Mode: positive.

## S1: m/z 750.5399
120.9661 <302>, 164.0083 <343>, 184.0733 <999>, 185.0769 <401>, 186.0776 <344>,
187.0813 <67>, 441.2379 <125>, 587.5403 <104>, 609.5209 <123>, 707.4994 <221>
Ion formula C41H78NNaO7P+; adduct and structure open. A better scan would help confirm this. Confidence 0.92. RT = 58.2 min.
Peaks:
707.4994 C39H73NaO7P+ (C2H5N lost)
609.5209 C39H70NaO3+ (C2H8NO4P lost)
587.5403 C39H71O3+ (C2H7NNaO4P lost)
441.2379 C21H39NaO6P+
164.0083 C2H8NNaO4P+

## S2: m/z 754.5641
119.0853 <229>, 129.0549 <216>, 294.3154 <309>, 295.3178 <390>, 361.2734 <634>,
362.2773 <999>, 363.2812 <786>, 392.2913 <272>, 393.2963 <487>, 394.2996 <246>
Low-mass fragments fit 129.0549 C6H9O3+, 119.0853 C9H11+. Formula: undetermined. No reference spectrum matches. RT = 58.5 min

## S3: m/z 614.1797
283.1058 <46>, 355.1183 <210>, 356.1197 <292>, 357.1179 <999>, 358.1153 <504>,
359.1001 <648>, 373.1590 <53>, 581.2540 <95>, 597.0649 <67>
Tentative formulas, best first: C29H32N3O10S+ 0.12. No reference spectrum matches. RT = 58.7 min

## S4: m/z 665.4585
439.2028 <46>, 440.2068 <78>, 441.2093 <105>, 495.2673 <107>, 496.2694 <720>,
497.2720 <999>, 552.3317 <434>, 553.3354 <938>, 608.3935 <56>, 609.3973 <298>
Ion formula probably C42H64O4P+. What was isolated is the M+2 isotope of that ion. RT = 58.7 min

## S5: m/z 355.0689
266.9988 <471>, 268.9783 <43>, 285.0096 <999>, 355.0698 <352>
Likely siloxane background ion. Confidence 0.95. RT = 58.7 min

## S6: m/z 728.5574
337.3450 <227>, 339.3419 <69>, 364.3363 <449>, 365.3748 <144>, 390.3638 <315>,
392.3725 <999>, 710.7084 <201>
Ion formula probably C41H79NO7P+. A better scan would help confirm this. Some main peaks are unassigned, so the spectrum may be mixed. RT = 58.9 min

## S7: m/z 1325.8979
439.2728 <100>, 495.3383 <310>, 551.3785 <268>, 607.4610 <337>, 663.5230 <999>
Ion formula probably C84H127O8P2+. Another ion of the same compound would help confirm this. Some main peaks are unassigned, so the spectrum may be mixed. RT = 58.8 min

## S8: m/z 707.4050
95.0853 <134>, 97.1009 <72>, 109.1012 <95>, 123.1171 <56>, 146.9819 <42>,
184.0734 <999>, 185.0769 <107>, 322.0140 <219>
Low-mass fragments fit 123.1171 C9H15+, 109.1012 C8H13+, 97.1009 C7H13+, 95.0853 C7H11+. Tentative formulas, best first: C44H55N2O6+ 0.14. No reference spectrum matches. RT = 58.3 min

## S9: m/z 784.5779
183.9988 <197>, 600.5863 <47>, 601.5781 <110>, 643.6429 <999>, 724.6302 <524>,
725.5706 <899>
Ion formula probably C42H84NNaO8P+. Another ion of the same compound would help confirm this. Some main peaks are unassigned, so the spectrum may be mixed. RT = 59.3 min

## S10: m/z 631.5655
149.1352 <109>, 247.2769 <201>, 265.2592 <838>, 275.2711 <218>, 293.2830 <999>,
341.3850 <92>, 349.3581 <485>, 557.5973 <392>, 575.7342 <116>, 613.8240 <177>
Ion formula C41H75O4+; adduct and structure open. RT = 59.3 min

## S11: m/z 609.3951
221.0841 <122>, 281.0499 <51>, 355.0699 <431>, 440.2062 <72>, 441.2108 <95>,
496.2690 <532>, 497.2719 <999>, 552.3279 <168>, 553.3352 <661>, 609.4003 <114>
Likely siloxane background ion. Confidence 0.95. RT = 58.9 min

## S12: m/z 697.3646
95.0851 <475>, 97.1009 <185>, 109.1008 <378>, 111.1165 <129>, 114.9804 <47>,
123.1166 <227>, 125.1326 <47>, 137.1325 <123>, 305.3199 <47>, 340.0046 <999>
Low-mass fragments fit 137.1325 C10H17+, 123.1166 C9H15+, 111.1165 C8H15+, 109.1008 C8H13+, 97.1009 C7H13+, 95.0851 C7H11+. Formula: undetermined. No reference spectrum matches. RT = 59.4 min

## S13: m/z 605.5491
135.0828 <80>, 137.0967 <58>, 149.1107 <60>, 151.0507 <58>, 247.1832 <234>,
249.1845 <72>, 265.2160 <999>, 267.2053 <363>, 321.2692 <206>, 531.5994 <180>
Ion C39H73O4+, likely [M+H-H2O]+ of C39H74O5; structure open. A better scan would help confirm this. Confidence 0.88. RT = 58.8 min.
Peaks:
265.2160 C17H29O2+
249.1845 C16H25O2+
137.0967 C9H13O+

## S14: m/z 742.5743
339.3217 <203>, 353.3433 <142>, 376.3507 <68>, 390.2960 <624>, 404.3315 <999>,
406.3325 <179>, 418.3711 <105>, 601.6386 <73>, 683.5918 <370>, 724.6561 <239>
Tentatively the lipid PC O-34:3 (C42H80NO7P, [M+H]+). RT = 59.6 min

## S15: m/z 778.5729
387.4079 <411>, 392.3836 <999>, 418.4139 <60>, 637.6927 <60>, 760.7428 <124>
Ion formula C45H81NO7P+; adduct and structure open. A better scan would help confirm this. Some main peaks are unassigned, so the spectrum may be mixed. RT = 58.6 min

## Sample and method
Organism: Homo sapiens
Instrument: LTQ Orbitrap Velos
Sample: treatment: mock infection; time: 0 hours; method: lipidomics, positive mode; material: Calu-3 2B4 cells
Project: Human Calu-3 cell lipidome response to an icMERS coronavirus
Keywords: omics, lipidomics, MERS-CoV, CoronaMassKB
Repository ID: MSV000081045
